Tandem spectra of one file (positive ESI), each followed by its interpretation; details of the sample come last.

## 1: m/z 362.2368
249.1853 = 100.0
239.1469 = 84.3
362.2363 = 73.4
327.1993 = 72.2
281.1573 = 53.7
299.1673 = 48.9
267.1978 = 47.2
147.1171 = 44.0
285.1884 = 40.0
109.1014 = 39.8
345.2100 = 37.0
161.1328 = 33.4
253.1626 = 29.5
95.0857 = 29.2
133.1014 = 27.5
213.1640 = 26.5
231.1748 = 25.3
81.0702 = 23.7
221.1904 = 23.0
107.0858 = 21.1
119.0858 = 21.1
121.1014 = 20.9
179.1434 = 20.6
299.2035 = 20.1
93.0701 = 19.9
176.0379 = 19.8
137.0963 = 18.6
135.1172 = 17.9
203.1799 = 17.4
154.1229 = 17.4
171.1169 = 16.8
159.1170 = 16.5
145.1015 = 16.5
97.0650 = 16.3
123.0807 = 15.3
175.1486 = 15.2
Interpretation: Tentative composition C18H36NO4S+. Estimated probability 0.56. RT 6.7 min.
Annotated peaks: 362.2363 C18H36NO4S+ (precursor); 345.2100 C18H33O4S+ loss of NH3; 327.1993 C18H31O3S+ loss of H2O + NH3; 299.2035 C17H31O2S+ loss of CH5NO2; 299.1673 C16H27O3S+ loss of C2H9NO; 285.1884 C16H29O2S+ loss of C2H7NO2; 281.1573 C16H25O2S+ loss of C2H11NO2; 253.1626 C15H25OS+ loss of C3H11NO3; 249.1853 C16H25O2+ loss of C2H11NO2S; 231.1748 C16H23O+ loss of C2H13NO3S; 221.1904 C15H25O+ loss of C3H11NO3S; 213.1640 C16H21+ loss of C2H15NO4S; 203.1799 C15H23+ loss of C3H13NO4S; 179.1434 C12H19O+ loss of C6H17NO3S; 176.0379 C6H10NO3S+ loss of C12H26O; 175.1486 C13H19+ loss of C5H17NO4S; 171.1169 C13H15+ loss of C5H21NO4S; 161.1328 C12H17+; 159.1170 C12H15+; 154.1229 C9H16NO+; 147.1171 C11H15+; 145.1015 C11H13+; 137.0963 C9H13O+; 135.1172 C10H15+; 133.1014 C10H13+; 123.0807 C8H11O+; 121.1014 C9H13+; 119.0858 C9H11+; 109.1014 C8H13+; 107.0858 C8H11+; 97.0650 C6H9O+; 95.0857 C7H11+; 93.0701 C7H9+; 81.0702 C6H9+

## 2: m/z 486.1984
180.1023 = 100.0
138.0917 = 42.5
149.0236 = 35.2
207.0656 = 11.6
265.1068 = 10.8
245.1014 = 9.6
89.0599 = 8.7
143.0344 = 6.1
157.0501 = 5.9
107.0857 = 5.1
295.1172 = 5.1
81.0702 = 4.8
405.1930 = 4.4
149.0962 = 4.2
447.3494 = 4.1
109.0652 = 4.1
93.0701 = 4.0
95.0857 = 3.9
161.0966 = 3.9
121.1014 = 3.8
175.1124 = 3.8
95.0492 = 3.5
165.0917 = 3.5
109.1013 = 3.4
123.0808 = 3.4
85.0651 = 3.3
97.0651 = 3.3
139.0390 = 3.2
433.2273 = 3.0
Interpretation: Tentative composition C22H32NO11+. This scan alone may not settle the call. Estimated probability 0.74. RT 6.7 min.
Annotated peaks: 295.1172 C15H19O6+ loss of C7H13NO5; 265.1068 C14H17O5+; 245.1014 C11H17O6+; 207.0656 C11H11O4+; 180.1023 C10H14NO2+; 157.0501 C7H9O4+; 149.0962 C10H13O+; 149.0236 C8H5O3+; 143.0344 C6H7O4+; 109.0652 C7H9O+; 107.0857 C8H11+; 93.0701 C7H9+; 89.0599 C4H9O2+; 81.0702 C6H9+

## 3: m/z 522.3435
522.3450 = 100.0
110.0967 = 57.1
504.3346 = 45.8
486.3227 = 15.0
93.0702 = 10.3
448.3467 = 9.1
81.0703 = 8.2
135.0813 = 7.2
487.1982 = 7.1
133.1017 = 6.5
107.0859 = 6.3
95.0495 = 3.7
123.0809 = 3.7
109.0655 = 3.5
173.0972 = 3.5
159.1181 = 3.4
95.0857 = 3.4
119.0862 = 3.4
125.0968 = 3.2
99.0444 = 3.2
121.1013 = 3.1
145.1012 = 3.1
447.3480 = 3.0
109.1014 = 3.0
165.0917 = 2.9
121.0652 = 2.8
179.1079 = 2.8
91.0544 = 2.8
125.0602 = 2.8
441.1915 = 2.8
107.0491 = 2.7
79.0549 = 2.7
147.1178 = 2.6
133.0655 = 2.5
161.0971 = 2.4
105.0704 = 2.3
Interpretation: C29H48NO7+; most likely C29H47NO7 as [M+H]+. No structure assigned. Estimated probability 0.88. RT 6.7 min.
Annotated peaks: 522.3450 C29H48NO7+ (precursor); 486.3227 C29H44NO5+ loss of 2 H2O; 447.3480 C28H47O4+ loss of CHNO3; 179.1079 C11H15O2+; 173.0972 C12H13O+; 165.0917 C10H13O2+; 161.0971 C11H13O+; 147.1178 C11H15+; 145.1012 C11H13+; 135.0813 C9H11O+; 133.1017 C10H13+; 133.0655 C9H9O+; 125.0968 C8H13O+; 125.0602 C7H9O2+; 123.0809 C8H11O+; 121.1013 C9H13+; 121.0652 C8H9O+; 119.0862 C9H11+; 110.0967 C7H12N+; 109.1014 C8H13+; 109.0655 C7H9O+; 107.0859 C8H11+; 107.0491 C7H7O+; 105.0704 C8H9+; 99.0444 C5H7O2+; 95.0857 C7H11+; 95.0495 C6H7O+; 93.0702 C7H9+; 91.0544 C7H7+; 81.0703 C6H9+; 79.0549 C6H7+

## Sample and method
Source given for the study: environmental samples
MS platform: Q Exactive
Preparation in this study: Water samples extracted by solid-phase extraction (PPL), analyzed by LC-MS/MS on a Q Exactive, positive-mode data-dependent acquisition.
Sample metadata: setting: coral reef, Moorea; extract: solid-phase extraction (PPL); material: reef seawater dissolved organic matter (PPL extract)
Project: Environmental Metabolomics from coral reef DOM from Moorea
